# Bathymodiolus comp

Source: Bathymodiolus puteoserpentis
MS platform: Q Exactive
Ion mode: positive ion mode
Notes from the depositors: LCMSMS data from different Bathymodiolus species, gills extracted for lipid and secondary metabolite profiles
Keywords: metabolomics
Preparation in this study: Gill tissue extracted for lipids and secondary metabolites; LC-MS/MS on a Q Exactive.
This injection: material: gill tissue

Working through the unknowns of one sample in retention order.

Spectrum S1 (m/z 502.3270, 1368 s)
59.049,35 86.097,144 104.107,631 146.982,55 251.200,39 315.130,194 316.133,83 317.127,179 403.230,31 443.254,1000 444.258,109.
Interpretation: Precursor loses C3H9N to 443.254. Assigned ions: 443.254 C21H41NaO6P+, 104.107 C5H14NO+, 86.097 C5H12N+. Likely formula C24H50NO6P ([M+Na]+, ion C24H50NNaO6P+). Likely class: Glycerophospholipids.

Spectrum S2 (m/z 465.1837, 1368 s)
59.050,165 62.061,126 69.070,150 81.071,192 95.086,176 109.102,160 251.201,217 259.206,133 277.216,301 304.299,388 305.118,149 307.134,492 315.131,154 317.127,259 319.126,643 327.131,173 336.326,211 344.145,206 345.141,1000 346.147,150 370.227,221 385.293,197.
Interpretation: Precursor loses C6H10O4 to 319.126. Small ions: 109.102 C8H13+, 95.086 C7H11+, 81.071 C6H9+, 69.070 C5H9+.

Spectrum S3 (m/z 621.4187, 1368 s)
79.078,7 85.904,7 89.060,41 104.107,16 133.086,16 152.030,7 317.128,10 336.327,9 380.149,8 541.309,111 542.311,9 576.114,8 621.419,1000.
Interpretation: Composition C30H62NaO11+; not identified further. Another ion of the same compound would help confirm this.
